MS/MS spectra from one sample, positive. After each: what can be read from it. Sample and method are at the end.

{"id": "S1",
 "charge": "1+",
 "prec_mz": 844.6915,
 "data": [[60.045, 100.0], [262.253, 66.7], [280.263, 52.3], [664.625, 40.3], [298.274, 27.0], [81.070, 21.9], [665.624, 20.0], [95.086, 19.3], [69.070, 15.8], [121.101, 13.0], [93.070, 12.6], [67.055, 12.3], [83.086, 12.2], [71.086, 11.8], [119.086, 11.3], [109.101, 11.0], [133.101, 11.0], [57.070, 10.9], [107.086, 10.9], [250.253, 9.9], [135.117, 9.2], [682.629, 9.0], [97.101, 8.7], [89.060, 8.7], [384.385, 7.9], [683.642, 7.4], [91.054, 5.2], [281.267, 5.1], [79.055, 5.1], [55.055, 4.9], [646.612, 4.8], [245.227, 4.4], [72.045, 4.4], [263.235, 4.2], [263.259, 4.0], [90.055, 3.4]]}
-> A weak lead: HexCer 42:1;O4, C48H93NO10, [M+H]+. Observed at 5.7 min.
Peak assignments: 665.624: C46H81O2+ loss of C2H13NO8 | 664.625: C42H82NO4+ loss of C6H12O6 | 646.612: C42H80NO3+ loss of C6H14O7 | 384.385: C24H50NO2+ | 298.274: C18H36NO2+ | 280.263: C18H34NO+ | 262.253: C18H32N+ | 250.253: C17H32N+ | 245.227: C18H29+ | 135.117: C10H15+ | 133.101: C10H13+ | 121.101: C9H13+ | 119.086: C9H11+ | 109.101: C8H13+ | 107.086: C8H11+ | 97.101: C7H13+ | 95.086: C7H11+ | 93.070: C7H9+ | 91.054: C7H7+ | 83.086: C6H11+ | 81.070: C6H9+ | 79.055: C6H7+ | 72.045: C3H6NO+ | 71.086: C5H11+ | 69.070: C5H9+ | 67.055: C5H7+ | 60.045: C2H6NO+ | 57.070: C4H9+ | 55.055: C4H7+

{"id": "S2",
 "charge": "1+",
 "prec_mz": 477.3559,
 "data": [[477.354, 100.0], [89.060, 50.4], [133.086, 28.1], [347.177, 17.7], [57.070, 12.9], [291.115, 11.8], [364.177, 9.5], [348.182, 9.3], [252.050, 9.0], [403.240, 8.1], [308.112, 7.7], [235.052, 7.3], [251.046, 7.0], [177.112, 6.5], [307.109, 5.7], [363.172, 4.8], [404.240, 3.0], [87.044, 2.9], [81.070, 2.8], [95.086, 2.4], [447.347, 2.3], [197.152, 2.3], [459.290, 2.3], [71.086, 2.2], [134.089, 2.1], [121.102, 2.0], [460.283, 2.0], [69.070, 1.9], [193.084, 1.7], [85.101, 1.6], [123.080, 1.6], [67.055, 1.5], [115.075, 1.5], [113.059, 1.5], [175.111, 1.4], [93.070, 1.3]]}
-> Best ion formula, uncertain: C27H50NaO5+. A better scan would help confirm this. Observed at 5.7 min.
Peak assignments: 477.354: precursor | 447.347: C26H48NaO4+ loss of CH2O | 121.102: C9H13+ | 95.086: C7H11+ | 87.044: C4H7O2+ | 81.070: C6H9+ | 71.086: C5H11+ | 57.070: C4H9+

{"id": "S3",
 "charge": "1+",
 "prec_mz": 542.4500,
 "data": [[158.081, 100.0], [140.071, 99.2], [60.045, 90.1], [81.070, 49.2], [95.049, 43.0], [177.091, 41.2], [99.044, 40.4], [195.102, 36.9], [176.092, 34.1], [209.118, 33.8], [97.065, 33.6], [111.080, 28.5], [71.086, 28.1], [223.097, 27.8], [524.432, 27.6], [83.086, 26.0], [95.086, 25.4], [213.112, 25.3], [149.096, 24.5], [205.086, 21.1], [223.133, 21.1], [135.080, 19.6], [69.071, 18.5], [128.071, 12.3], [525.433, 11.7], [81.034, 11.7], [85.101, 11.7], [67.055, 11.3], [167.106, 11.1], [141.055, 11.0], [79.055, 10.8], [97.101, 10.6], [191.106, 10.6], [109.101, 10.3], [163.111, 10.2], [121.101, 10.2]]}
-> By mass alone: 121.101 C9H13+, 109.101 C8H13+, 97.101 C7H13+, 95.086 C7H11+, 85.101 C6H13+, 83.086 C6H11+, 81.070 C6H9+, 79.055 C6H7+, 71.086 C5H11+, 69.071 C5H9+, 67.055 C5H7+, 60.045 C2H6NO+. Observed at 5.8 min.

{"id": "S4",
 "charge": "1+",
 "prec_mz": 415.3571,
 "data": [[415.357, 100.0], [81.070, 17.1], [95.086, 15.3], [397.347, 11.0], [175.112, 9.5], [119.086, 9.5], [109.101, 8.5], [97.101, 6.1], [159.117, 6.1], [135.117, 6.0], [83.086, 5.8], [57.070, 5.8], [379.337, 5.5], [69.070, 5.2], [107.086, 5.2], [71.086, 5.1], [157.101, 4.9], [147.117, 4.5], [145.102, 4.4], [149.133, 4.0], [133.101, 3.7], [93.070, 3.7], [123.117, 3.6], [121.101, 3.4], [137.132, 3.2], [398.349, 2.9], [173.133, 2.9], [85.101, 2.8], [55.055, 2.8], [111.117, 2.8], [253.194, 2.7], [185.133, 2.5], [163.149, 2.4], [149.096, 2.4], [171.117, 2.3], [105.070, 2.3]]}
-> Likely formula C28H46O2 ([M+H]+, ion C28H47O2+). Likely class: Steroids and steroid derivatives. A better scan would help confirm this. Observed at 5.7 min.
Peak assignments: 415.357: precursor | 397.347: C28H45O+ loss of H2O | 379.337: C28H43+ loss of 2 H2O | 185.133: C14H17+ | 175.112: C12H15O+ | 173.133: C13H17+ | 171.117: C13H15+ | 163.149: C12H19+ | 159.117: C12H15+ | 157.101: C12H13+ | 149.133: C11H17+ | 149.096: C10H13O+ | 147.117: C11H15+ | 145.102: C11H13+ | 137.132: C10H17+ | 135.117: C10H15+ | 133.101: C10H13+ | 123.117: C9H15+ | 121.101: C9H13+ | 119.086: C9H11+ | 111.117: C8H15+ | 109.101: C8H13+ | 107.086: C8H11+ | 105.070: C8H9+ | 97.101: C7H13+ | 95.086: C7H11+ | 93.070: C7H9+ | 85.101: C6H13+ | 83.086: C6H11+ | 81.070: C6H9+ | 71.086: C5H11+ | 69.070: C5H9+ | 57.070: C4H9+ | 55.055: C4H7+
Candidates for C28H46O2 [M+H]+, with the chance of each: 7-Ketocampesterol, CC(C)C(C)CCC(C)C1CCC2C3C(=O)C=C4CC(O)CCC4(C)C3CCC12C: 0.11 | CC(C)C(C)CCC(C)C1CCC2C3C(C=O)=C4CC(O)CCC4(C)C3CCC12C: 0.09 | 5a-Campestan-3,6-dion, CC(C)C(C)CCC(C)C1CCC2C3CC(=O)C4CC(=O)CCC4(C)C3CCC12C: 0.04 | CCC(CCCC1CCC2C3C(=O)C=C4CC(O)CCC4(C)C3CCC12C)C(C)C: 0.04 | CC(CCCC(C)(C)C)C1CCC2C3C(=O)C=C4CC(O)CCC4(C)C3CCC12C: 0.03 | none of these: 0.69

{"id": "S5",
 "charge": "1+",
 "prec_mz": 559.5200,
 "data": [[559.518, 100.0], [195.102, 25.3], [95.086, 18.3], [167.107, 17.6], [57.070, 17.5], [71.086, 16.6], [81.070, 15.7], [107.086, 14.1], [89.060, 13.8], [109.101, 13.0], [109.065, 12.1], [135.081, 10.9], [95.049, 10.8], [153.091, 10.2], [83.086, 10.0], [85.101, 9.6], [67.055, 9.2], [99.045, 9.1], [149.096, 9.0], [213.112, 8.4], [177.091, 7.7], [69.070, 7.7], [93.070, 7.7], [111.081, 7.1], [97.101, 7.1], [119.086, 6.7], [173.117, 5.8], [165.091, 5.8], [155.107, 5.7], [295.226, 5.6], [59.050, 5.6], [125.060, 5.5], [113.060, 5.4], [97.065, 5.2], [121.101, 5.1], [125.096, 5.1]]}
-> Best ion formula, uncertain: C34H68N2NaO2+. Another ion of the same compound would help confirm this. Observed at 5.6 min.
Peak assignments: 559.518: precursor | 167.107: C10H15O2+ | 165.091: C10H13O2+ | 155.107: C9H15O2+ | 153.091: C9H13O2+ | 149.096: C10H13O+ | 135.081: C9H11O+ | 125.096: C8H13O+ | 125.060: C7H9O2+ | 121.101: C9H13+ | 119.086: C9H11+ | 113.060: C6H9O2+ | 111.081: C7H11O+ | 109.101: C8H13+ | 109.065: C7H9O+ | 107.086: C8H11+ | 99.045: C5H7O2+ | 97.101: C7H13+ | 97.065: C6H9O+ | 95.086: C7H11+ | 95.049: C6H7O+ | 93.070: C7H9+ | 85.101: C6H13+ | 83.086: C6H11+ | 81.070: C6H9+ | 71.086: C5H11+ | 69.070: C5H9+ | 67.055: C5H7+ | 59.050: C3H7O+ | 57.070: C4H9+

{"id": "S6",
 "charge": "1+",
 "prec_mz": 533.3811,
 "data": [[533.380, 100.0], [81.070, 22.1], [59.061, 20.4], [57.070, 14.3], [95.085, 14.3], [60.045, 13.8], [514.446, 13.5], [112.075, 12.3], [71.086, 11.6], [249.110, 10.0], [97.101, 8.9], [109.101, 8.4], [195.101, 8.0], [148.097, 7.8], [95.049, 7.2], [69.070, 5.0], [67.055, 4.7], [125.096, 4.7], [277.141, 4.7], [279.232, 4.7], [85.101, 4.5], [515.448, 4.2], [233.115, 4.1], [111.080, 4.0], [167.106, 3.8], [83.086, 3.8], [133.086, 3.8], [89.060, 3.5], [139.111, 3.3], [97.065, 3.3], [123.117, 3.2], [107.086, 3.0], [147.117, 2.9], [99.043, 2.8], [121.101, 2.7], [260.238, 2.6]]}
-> Likely formula C30H54O6 ([M+Na]+, ion C30H54NaO6+). A better scan would help confirm this. Observed at 5.6 min.
Peak assignments: 533.380: precursor | 277.141: C14H22NaO4+ | 249.110: C12H18NaO4+ | 233.115: C12H18NaO3+ | 195.101: C11H15O3+ | 167.106: C10H15O2+ | 147.117: C11H15+ | 139.111: C9H15O+ | 125.096: C8H13O+ | 123.117: C9H15+ | 121.101: C9H13+ | 111.080: C7H11O+ | 109.101: C8H13+ | 107.086: C8H11+ | 99.043: C5H7O2+ | 97.101: C7H13+ | 97.065: C6H9O+ | 95.085: C7H11+ | 95.049: C6H7O+ | 85.101: C6H13+ | 83.086: C6H11+ | 81.070: C6H9+ | 71.086: C5H11+ | 69.070: C5H9+ | 67.055: C5H7+ | 57.070: C4H9+

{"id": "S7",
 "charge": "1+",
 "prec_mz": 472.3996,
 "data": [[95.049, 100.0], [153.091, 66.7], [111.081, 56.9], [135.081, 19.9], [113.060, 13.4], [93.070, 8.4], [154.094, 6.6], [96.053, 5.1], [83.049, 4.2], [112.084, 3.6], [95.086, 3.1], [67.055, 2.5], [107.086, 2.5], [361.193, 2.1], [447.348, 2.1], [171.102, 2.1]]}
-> Likely formula C27H50O5 ([M+NH4]+, ion C27H54NO5+). A better scan would help confirm this. Observed at 5.7 min.
Peak assignments: 153.091: C9H13O2+ | 135.081: C9H11O+ | 113.060: C6H9O2+ | 111.081: C7H11O+ | 95.049: C6H7O+ | 93.070: C7H9+ | 83.049: C5H7O+

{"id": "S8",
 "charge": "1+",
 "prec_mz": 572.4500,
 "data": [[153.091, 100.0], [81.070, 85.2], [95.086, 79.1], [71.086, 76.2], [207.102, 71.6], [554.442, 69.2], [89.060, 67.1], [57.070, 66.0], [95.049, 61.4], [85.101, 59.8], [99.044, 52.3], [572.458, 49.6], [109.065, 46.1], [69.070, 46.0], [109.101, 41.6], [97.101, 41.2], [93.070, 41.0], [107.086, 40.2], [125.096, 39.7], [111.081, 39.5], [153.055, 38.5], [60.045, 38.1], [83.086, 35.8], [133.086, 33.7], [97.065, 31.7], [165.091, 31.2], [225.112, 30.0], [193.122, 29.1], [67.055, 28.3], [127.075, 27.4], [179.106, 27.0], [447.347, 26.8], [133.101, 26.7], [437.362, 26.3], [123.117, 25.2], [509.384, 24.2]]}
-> Best ion formula, uncertain: C32H62NO7+. Observed at 5.6 min.
Peak assignments: 572.458: precursor | 554.442: C32H60NO6+ loss of H2O | 509.384: C30H53O6+ loss of C2H9NO | 437.362: C27H49O4+ loss of C5H13NO3 | 225.112: C12H17O4+ | 207.102: C12H15O3+ | 193.122: C12H17O2+ | 179.106: C11H15O2+ | 165.091: C10H13O2+ | 153.091: C9H13O2+ | 153.055: C8H9O3+ | 133.101: C10H13+ | 127.075: C7H11O2+ | 125.096: C8H13O+ | 123.117: C9H15+ | 111.081: C7H11O+ | 109.101: C8H13+ | 109.065: C7H9O+ | 107.086: C8H11+ | 99.044: C5H7O2+ | 97.101: C7H13+ | 97.065: C6H9O+ | 95.086: C7H11+ | 95.049: C6H7O+ | 93.070: C7H9+ | 85.101: C6H13+ | 83.086: C6H11+ | 81.070: C6H9+ | 71.086: C5H11+ | 69.070: C5H9+ | 67.055: C5H7+ | 57.070: C4H9+

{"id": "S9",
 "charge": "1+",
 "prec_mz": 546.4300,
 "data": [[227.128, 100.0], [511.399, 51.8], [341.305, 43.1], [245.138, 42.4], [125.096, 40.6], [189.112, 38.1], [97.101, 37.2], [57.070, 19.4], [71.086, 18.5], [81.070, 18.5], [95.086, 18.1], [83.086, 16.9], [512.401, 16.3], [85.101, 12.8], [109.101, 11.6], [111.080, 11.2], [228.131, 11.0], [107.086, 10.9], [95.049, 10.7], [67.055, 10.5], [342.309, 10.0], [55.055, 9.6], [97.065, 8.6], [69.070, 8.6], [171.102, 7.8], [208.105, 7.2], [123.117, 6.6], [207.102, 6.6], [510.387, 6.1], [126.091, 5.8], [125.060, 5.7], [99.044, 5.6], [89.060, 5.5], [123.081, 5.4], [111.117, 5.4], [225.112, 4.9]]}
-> By mass alone: 123.117 C9H15+, 111.117 C8H15+, 109.101 C8H13+, 107.086 C8H11+, 97.101 C7H13+, 95.086 C7H11+, 89.060 C4H9O2+, 85.101 C6H13+, 83.086 C6H11+, 81.070 C6H9+, 71.086 C5H11+, 69.070 C5H9+, 67.055 C5H7+, 57.070 C4H9+, 55.055 C4H7+. Observed at 5.6 min.

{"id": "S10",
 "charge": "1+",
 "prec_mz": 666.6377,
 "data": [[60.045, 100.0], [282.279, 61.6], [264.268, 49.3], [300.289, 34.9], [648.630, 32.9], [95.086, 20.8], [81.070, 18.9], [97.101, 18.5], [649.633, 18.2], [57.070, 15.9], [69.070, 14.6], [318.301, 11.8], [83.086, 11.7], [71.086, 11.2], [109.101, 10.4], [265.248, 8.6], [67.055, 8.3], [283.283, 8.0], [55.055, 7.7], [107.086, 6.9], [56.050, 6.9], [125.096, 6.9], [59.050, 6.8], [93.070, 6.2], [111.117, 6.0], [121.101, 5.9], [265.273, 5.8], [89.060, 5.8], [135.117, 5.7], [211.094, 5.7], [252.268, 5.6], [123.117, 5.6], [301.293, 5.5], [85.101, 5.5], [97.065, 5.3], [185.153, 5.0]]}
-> A weak lead: Cer 42:1;O3, C42H83NO4, [M+H]+. Observed at 5.6 min.
Peak assignments: 648.630: C42H82NO3+ loss of H2O | 318.301: C18H40NO3+ | 300.289: C18H38NO2+ | 282.279: C18H36NO+ | 264.268: C18H34N+ | 252.268: C17H34N+ | 185.153: C11H21O2+ | 135.117: C10H15+ | 125.096: C8H13O+ | 123.117: C9H15+ | 121.101: C9H13+ | 111.117: C8H15+ | 109.101: C8H13+ | 107.086: C8H11+ | 97.101: C7H13+ | 97.065: C6H9O+ | 95.086: C7H11+ | 93.070: C7H9+ | 85.101: C6H13+ | 83.086: C6H11+ | 81.070: C6H9+ | 71.086: C5H11+ | 69.070: C5H9+ | 67.055: C5H7+ | 60.045: C2H6NO+ | 59.050: C3H7O+ | 57.070: C4H9+ | 56.050: C3H6N+ | 55.055: C4H7+

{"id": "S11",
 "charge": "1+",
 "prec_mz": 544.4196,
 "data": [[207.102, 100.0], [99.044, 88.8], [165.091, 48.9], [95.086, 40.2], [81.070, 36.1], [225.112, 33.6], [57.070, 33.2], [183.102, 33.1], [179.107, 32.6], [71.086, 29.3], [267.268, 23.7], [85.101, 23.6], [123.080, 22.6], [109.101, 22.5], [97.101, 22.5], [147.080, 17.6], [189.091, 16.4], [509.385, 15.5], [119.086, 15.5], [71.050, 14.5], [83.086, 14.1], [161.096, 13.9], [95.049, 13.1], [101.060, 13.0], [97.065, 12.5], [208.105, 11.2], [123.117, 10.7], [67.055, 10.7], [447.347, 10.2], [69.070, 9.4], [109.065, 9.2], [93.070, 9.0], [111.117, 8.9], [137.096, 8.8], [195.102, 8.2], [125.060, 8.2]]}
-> Likely formula C30H54O7 ([M+NH4]+, ion C30H58NO7+). Observed at 5.7 min.
Peak assignments: 509.385: C30H53O6+ loss of H2O + NH3 | 447.347: C28H47O4+ loss of C2H11NO3 | 267.268: C18H35O+ | 225.112: C12H17O4+ | 207.102: C12H15O3+ | 195.102: C11H15O3+ | 189.091: C12H13O2+ | 183.102: C10H15O3+ | 179.107: C11H15O2+ | 165.091: C10H13O2+ | 161.096: C11H13O+ | 147.080: C10H11O+ | 137.096: C9H13O+ | 125.060: C7H9O2+ | 123.117: C9H15+ | 123.080: C8H11O+ | 119.086: C9H11+ | 111.117: C8H15+ | 109.101: C8H13+ | 109.065: C7H9O+ | 101.060: C5H9O2+ | 99.044: C5H7O2+ | 97.101: C7H13+ | 97.065: C6H9O+ | 95.086: C7H11+ | 95.049: C6H7O+ | 93.070: C7H9+ | 85.101: C6H13+ | 83.086: C6H11+ | 81.070: C6H9+ | 71.086: C5H11+ | 71.050: C4H7O+ | 69.070: C5H9+ | 67.055: C5H7+ | 57.070: C4H9+

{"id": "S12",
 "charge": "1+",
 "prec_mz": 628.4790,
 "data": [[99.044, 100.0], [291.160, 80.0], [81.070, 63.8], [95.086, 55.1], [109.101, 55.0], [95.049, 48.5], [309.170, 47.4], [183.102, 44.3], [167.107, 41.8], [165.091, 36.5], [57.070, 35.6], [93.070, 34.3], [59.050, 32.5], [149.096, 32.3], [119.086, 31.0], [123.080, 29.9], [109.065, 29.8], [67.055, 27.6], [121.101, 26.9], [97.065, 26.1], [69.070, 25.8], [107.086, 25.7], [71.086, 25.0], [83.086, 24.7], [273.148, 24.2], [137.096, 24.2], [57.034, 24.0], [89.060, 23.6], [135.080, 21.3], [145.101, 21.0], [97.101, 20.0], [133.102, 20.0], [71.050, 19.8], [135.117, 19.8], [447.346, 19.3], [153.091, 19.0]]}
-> Best ion formula, uncertain: C35H66NO8+. Observed at 5.7 min.
Peak assignments: 309.170: C17H25O5+ | 291.160: C17H23O4+ | 273.148: C17H21O3+ | 183.102: C10H15O3+ | 167.107: C10H15O2+ | 165.091: C10H13O2+ | 153.091: C9H13O2+ | 149.096: C10H13O+ | 145.101: C11H13+ | 137.096: C9H13O+ | 135.117: C10H15+ | 135.080: C9H11O+ | 133.102: C10H13+ | 123.080: C8H11O+ | 121.101: C9H13+ | 119.086: C9H11+ | 109.101: C8H13+ | 109.065: C7H9O+ | 107.086: C8H11+ | 99.044: C5H7O2+ | 97.101: C7H13+ | 97.065: C6H9O+ | 95.086: C7H11+ | 95.049: C6H7O+ | 93.070: C7H9+ | 83.086: C6H11+ | 81.070: C6H9+ | 71.086: C5H11+ | 71.050: C4H7O+ | 69.070: C5H9+ | 67.055: C5H7+ | 59.050: C3H7O+ | 57.070: C4H9+ | 57.034: C3H5O+

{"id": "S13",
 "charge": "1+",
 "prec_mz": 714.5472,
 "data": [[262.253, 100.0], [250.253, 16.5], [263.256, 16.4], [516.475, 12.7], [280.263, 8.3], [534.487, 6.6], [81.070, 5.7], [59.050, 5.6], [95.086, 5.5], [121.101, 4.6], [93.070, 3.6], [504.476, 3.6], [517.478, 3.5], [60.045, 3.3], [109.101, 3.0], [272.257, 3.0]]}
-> A weak lead: HexCer 34:2;O3, C40H75NO9, [M+H]+. Observed at 5.8 min.
Peak assignments: 534.487: C34H64NO3+ loss of C6H12O6 | 280.263: C18H34NO+ | 262.253: C18H32N+ | 250.253: C17H32N+ | 121.101: C9H13+ | 95.086: C7H11+ | 81.070: C6H9+ | 59.050: C3H7O+

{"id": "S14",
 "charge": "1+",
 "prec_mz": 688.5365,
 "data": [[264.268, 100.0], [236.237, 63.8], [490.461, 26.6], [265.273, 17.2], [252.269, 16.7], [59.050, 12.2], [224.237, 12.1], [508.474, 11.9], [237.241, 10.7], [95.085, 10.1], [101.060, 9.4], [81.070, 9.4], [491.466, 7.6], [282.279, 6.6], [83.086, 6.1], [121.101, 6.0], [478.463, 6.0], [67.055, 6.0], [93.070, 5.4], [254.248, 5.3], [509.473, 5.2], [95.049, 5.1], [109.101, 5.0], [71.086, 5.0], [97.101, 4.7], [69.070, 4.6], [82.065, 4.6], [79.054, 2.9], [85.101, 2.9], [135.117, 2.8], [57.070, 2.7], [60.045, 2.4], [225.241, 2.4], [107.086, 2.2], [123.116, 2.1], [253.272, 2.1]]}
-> Probably HexCer 32:1;O3, C38H73NO9, as [M+H]+. Observed at 5.7 min.
Peak assignments: 509.473: C36H61O+ loss of C2H13NO8 | 508.474: C32H62NO3+ loss of C6H12O6 | 490.461: C32H60NO2+ loss of C6H14O7 | 478.463: C31H60NO2+ | 282.279: C18H36NO+ | 264.268: C18H34N+ | 254.248: C16H32NO+ | 252.269: C17H34N+ | 236.237: C16H30N+ | 224.237: C15H30N+ | 121.101: C9H13+ | 109.101: C8H13+ | 101.060: C5H9O2+ | 97.101: C7H13+ | 95.085: C7H11+ | 95.049: C6H7O+ | 93.070: C7H9+ | 83.086: C6H11+ | 82.065: C5H8N+ | 81.070: C6H9+ | 71.086: C5H11+ | 69.070: C5H9+ | 67.055: C5H7+ | 59.050: C3H7O+

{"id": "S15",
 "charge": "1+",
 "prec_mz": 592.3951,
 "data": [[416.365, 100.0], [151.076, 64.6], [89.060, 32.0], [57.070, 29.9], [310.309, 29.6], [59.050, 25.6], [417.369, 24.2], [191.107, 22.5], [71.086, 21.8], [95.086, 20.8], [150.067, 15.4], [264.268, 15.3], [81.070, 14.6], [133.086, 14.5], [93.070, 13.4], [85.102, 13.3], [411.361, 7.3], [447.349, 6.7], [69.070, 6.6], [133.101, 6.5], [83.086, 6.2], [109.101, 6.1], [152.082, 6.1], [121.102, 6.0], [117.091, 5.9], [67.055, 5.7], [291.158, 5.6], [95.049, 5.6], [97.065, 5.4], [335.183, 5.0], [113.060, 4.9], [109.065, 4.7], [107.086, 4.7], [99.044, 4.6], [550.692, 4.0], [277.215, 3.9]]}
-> Tentative formulas, best first: C32H54N3O7+ 0.11. Neutral losses: C6H8O6 to 416.365. By mass alone: 133.101 C10H13+, 121.102 C9H13+, 109.101 C8H13+, 95.086 C7H11+, 93.070 C7H9+, 89.060 C4H9O2+, 85.102 C6H13+, 83.086 C6H11+, 81.070 C6H9+, 71.086 C5H11+, 69.070 C5H9+, 67.055 C5H7+, 59.050 C3H7O+, 57.070 C4H9+. Observed at 5.6 min.

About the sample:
Sample origin: Homo sapiens
MS platform: Q Exactive
Study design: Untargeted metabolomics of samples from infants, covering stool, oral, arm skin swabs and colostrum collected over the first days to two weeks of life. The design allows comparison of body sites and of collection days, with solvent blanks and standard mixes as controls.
Sample: extract: ethanol-water (9:1); material: feces; time: day 3; method: C18 reverse phase, positive ESI, Q Exactive
Tags: SEED, untargeted metabolomics, fecal
